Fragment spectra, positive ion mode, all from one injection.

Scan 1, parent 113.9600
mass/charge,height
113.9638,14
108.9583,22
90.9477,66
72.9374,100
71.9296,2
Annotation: Likely inorganic or metal-containing ion. Observed at 15 s.

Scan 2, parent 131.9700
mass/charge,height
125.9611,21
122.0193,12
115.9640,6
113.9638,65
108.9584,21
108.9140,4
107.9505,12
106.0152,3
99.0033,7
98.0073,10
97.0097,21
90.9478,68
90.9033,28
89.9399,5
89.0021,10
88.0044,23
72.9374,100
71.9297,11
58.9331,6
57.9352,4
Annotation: Likely inorganic or metal-containing ion. Observed at 15 s.

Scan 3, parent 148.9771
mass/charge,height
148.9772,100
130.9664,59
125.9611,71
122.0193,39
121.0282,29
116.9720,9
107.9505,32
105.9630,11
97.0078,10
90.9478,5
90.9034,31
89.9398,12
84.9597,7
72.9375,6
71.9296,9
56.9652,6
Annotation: Likely inorganic or metal-containing ion. Observed at 19 s.

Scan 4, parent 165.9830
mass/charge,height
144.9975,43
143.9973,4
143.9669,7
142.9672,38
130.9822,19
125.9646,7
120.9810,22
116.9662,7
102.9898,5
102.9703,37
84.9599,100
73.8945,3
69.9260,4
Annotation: Likely inorganic or metal-containing ion. Observed at 28 s.

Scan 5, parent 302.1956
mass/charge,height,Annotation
302.1962,61,C15H28NO5+ precursor
123.1170,30,C9H15+
102.0914,100,C5H12NO+
90.0453,3,
62.9231,4,
62.0603,4,C2H8NO+
Annotation: [M+H]+ of C15H27NO5, probably CC1(C)CC(OC(=O)CCC(=O)O)CC(C)(C)N1CCO. Observed at 37 s.
Candidates for C15H27NO5 [M+H]+, with the chance of each: CC1(C)CC(OC(=O)CCC(=O)O)CC(C)(C)N1CCO, p=71%; not listed, p=29%

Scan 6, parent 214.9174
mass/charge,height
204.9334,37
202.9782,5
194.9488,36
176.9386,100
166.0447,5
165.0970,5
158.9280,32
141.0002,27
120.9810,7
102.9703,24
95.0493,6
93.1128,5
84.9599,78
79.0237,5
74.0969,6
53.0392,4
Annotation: Likely inorganic or metal-containing ion. Observed at 47 s.

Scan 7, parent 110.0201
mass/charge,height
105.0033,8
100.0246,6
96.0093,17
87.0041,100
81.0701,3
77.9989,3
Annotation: Probably not a sample metabolite as such: magnesium adduct ion, MgC2H4N3O+. Observed at 65 s.

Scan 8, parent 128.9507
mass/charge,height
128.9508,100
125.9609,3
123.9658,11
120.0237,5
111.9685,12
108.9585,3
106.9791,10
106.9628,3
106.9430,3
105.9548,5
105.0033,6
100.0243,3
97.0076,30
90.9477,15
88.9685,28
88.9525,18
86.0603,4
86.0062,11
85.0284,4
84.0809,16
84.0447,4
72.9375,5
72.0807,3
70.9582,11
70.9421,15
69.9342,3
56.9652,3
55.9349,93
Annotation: Likely inorganic or metal-containing ion. Observed at 71 s.

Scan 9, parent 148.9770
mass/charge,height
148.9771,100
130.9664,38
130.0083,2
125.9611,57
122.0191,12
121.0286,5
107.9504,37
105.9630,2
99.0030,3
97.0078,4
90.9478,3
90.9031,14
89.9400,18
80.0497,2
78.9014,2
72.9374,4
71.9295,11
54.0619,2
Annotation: Likely inorganic or metal-containing ion. Observed at 82 s.

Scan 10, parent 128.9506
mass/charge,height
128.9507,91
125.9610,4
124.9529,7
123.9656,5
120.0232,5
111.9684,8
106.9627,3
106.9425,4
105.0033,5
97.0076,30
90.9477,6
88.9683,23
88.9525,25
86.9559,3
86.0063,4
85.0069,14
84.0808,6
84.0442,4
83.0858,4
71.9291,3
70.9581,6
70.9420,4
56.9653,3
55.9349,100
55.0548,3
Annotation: Likely inorganic or metal-containing ion. Observed at 133 s.

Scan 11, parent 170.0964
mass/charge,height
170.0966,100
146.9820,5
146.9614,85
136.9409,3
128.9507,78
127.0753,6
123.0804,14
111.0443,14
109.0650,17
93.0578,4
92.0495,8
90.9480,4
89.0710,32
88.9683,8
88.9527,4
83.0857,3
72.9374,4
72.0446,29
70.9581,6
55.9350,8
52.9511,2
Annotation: Composition C12H12N+; not identified further. Some main peaks are unassigned, so the spectrum may be mixed. Observed at 142 s.

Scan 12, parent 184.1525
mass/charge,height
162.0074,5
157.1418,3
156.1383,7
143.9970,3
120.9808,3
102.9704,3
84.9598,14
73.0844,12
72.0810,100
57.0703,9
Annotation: No annotation. Observed at 201 s.

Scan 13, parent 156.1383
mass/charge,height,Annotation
133.9748,2,
115.9640,4,
113.9638,3,
90.9477,2,
74.0966,2,
73.0844,3,
72.9373,2,
72.0811,100,C4H10N+
57.0703,19,C4H9+
55.0547,3,
Annotation: Ion C9H18NO+, likely [M+H]+ of C9H17NO; structure open. Observed at 202 s.

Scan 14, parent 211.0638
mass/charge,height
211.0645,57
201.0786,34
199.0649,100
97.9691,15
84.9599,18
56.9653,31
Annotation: Probably not a sample metabolite as such: calcium adduct ion, CaC9H15O3+. Observed at 206 s.

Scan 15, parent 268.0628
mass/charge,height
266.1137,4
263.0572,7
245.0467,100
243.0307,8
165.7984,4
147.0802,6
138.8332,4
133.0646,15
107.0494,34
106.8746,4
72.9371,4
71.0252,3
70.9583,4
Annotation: No annotation. Observed at 206 s.

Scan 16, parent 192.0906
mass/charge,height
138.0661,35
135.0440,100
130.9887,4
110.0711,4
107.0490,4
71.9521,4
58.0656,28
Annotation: Not annotated. Observed at 206 s.

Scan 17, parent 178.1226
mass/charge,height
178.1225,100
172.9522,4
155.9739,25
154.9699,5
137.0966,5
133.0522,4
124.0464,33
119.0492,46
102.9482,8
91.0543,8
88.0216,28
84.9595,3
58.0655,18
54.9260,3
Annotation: Composition C11H16NO+; not identified further. Observed at 207 s.

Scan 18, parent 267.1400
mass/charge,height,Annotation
267.1399,11,C18H19O2+ precursor
245.0471,58,
194.1055,8,
165.0806,5,
159.0804,12,C11H11O+
147.0803,22,C10H11O+
133.0646,36,C9H9O+
121.0645,6,C8H9O+
107.0491,100,C7H7O+
57.9139,5,
54.9347,4,
Annotation: Tentative composition C18H19O2+. Observed at 212 s.
Candidates for C18H22O4 [M+H-2H2O]+, with the chance of each: Enterodiol, OCC(Cc1cccc(O)c1)C(CO)Cc1cccc(O)c1, p=20%; not listed, p=80%

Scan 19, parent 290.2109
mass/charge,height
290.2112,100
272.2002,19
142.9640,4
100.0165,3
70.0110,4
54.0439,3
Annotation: Ranked ion formulas (unconfirmed): C18H28NO2+ (37% of fragment height). Top candidate: [M+H]+ of C18H27NO2. Precursor loses H2O to 272.2002. Observed at 226 s.

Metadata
Mass spectrometer: Q Exactive
Method: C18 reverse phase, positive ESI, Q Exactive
Run type: standard
Material: oleic acid
Dataset: ONR Primary Bile acids
Repository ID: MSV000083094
